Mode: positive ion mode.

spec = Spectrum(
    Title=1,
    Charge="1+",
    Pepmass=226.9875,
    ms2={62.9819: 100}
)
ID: Probably not a sample metabolite as such: salt cluster ion, C4H7O5Na4+. RT 748 s. Energy setting: 40.

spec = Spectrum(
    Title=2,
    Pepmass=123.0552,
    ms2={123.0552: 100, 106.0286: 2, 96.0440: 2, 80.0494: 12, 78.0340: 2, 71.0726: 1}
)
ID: Tentatively Nicotinamide, NC(=O)c1cccnc1 (C6H6N2O, [M+H]+). Likely class: Pyridines and derivatives. RT 761 s. Energy setting: 40.
Assigned peaks: 78.0340: C5H4N+ | 80.0494: C5H6N+ | 96.0440: C5H6NO+ | 106.0286: C6H4NO+ | 123.0552: C6H7N2O+ precursor
Chance of each structure for C6H6N2O [M+H]+: Nicotinamide, NC(=O)c1cccnc1 (0.61) | not listed (0.39)

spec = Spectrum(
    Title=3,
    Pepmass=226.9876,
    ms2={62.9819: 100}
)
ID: Probably not a sample metabolite as such: salt cluster ion, C4H7O5Na4+. RT 722 s. Energy setting: 40.

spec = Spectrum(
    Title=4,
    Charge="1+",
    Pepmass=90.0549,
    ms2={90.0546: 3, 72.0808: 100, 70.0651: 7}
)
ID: Best ion formula, uncertain: C3H8NO2+. Much of the strong signal is not assigned to this ion. RT 725 s. Energy setting: 40.

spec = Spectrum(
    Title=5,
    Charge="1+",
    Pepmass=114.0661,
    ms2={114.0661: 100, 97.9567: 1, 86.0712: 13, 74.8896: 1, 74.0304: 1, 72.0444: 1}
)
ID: C4H8N3O+; most likely C4H7N3O as [M+H]+. No structure assigned. RT 767 s. Energy setting: 40.
Assigned peaks: 72.0444: C3H6NO+ | 86.0712: C3H8N3+ | 114.0661: C4H8N3O+ precursor
Chance of each structure for C4H7N3O [M+H]+: Creatinine, Cn1cc(O)nc1N (0.29) | not listed (0.71)

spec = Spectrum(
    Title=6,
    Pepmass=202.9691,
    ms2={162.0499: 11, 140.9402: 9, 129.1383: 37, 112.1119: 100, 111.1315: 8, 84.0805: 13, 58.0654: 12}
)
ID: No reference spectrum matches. No formula scored well. RT 764 s. Energy setting: 40.

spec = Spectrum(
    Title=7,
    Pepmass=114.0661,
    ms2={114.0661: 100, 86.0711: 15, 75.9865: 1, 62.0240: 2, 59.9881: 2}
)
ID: C4H8N3O+; most likely C4H7N3O as [M+H]+. No structure assigned. RT 749 s. Energy setting: 40.
Assigned peaks: 86.0711: C3H8N3+ | 114.0661: C4H8N3O+ precursor
Chance of each structure for C4H7N3O [M+H]+: Creatinine, CN1CC(=O)NC1=N (0.11) | not listed (0.89)

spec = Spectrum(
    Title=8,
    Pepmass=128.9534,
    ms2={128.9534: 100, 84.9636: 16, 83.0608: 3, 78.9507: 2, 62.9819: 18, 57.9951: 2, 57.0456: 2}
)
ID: Likely inorganic or metal-containing ion. RT 720 s. Energy setting: 40.

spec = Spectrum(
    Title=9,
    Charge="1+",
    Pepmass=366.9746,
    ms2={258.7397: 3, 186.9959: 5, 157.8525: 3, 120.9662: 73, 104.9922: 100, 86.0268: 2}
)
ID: Probably not a sample metabolite as such: salt cluster ion, C6H12O10PNa4+. RT 715 s. Energy setting: 40.

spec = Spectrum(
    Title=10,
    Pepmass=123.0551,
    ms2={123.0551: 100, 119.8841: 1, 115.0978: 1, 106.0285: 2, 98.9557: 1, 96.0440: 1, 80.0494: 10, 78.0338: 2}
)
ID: Tentatively Nicotinamide, NC(=O)c1cccnc1 (C6H6N2O, [M+H]+). Likely class: Pyridines and derivatives. RT 748 s. Energy setting: 40.
Assigned peaks: 78.0338: C5H4N+ | 80.0494: C5H6N+ | 96.0440: C5H6NO+ | 106.0285: C6H4NO+ | 123.0551: C6H7N2O+ precursor
Chance of each structure for C6H6N2O [M+H]+: Nicotinamide, NC(=O)c1cccnc1 (0.60) | not listed (0.40)

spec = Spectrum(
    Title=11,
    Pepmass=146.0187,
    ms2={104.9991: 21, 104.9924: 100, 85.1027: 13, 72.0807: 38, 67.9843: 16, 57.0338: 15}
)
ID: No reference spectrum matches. No formula scored well. RT 741 s. Energy setting: 40.

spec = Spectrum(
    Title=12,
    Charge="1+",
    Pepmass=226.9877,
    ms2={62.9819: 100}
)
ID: Probably not a sample metabolite as such: salt cluster ion, C4H7O5Na4+. RT 735 s. Energy setting: 40.

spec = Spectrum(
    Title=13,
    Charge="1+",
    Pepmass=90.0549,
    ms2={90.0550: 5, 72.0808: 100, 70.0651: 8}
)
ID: Composition C3H8NO2+; not identified further. Much of the strong signal is not assigned to this ion. RT 712 s. Energy setting: 40.

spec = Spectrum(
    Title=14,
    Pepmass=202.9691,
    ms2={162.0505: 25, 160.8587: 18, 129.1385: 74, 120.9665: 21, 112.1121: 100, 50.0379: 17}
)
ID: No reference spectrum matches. No formula scored well. RT 738 s. Energy setting: 40.

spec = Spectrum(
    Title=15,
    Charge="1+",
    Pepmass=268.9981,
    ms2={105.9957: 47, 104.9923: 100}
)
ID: Probably not a sample metabolite as such: salt cluster ion, C6H9O6Na4+. This scan alone may not settle the call. RT 775 s. Energy setting: 40.

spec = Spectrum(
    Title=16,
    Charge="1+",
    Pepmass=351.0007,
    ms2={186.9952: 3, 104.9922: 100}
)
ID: Probably not a sample metabolite as such: salt cluster ion, C8H12O8Na5+. RT 712 s. Energy setting: 40.

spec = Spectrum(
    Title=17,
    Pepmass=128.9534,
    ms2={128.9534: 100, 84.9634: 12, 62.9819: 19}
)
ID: Likely inorganic or metal-containing ion. This scan alone may not settle the call. RT 770 s. Energy setting: 40.

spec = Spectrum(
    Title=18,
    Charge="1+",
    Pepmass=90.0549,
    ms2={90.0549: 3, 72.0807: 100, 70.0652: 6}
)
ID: Composition C3H8NO2+; not identified further. Much of the strong signal is not assigned to this ion. RT 757 s. Energy setting: 40.

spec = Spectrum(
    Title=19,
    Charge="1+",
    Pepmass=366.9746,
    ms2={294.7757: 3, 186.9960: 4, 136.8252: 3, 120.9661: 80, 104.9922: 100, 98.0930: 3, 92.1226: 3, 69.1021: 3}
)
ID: Probably not a sample metabolite as such: salt cluster ion, C6H12O10PNa4+. RT 728 s. Energy setting: 40.

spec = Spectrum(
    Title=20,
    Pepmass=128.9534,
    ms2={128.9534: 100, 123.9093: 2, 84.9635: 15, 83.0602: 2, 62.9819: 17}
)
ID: Likely inorganic or metal-containing ion. RT 733 s. Energy setting: 40.

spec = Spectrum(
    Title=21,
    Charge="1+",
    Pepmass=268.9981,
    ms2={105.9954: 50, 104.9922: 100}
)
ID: Probably not a sample metabolite as such: salt cluster ion, C6H9O6Na4+. This scan alone may not settle the call. RT 723 s. Energy setting: 40.

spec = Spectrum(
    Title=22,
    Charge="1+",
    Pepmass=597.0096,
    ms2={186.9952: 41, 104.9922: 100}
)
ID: Probably not a sample metabolite as such: salt cluster ion, C14H21O14Na8+. RT 720 s. Energy setting: 40.

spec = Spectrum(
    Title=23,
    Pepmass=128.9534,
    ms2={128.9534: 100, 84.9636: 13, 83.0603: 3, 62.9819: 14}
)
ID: Likely inorganic or metal-containing ion. RT 746 s. Energy setting: 40.

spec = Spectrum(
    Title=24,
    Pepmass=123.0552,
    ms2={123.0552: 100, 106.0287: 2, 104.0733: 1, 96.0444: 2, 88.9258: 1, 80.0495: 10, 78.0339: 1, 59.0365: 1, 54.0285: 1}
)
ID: Tentatively Nicotinamide, NC(=O)c1cccnc1 (C6H6N2O, [M+H]+). Likely class: Pyridines and derivatives. RT 723 s. Energy setting: 40.
Assigned peaks: 78.0339: C5H4N+ | 80.0495: C5H6N+ | 96.0444: C5H6NO+ | 106.0287: C6H4NO+ | 123.0552: C6H7N2O+ precursor
Chance of each structure for C6H6N2O [M+H]+: Nicotinamide, NC(=O)c1cccnc1 (0.60) | not listed (0.40)

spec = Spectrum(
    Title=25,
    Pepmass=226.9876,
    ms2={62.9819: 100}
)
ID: Probably not a sample metabolite as such: salt cluster ion, C4H7O5Na4+. RT 772 s. Energy setting: 40.

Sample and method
Organism: Mus musculus
Mass spectrometer: Thermo Q Exactive Orbitrap
Extract: 80% methanol
Material: embryonic stem cell derived eye organoids
Strain: Rx-GFP knock-in EB5 embryonic stem cell line
Genotype: wild type
Treatment: none (no isotopic labeling)
Sample metadata: chromatography: HILIC; XBridge BEH Amide (100 x 3.0mm, 3.5um)
Project: Natural abundance of isotopic metabolite detection in mouse eye orgnaoids.
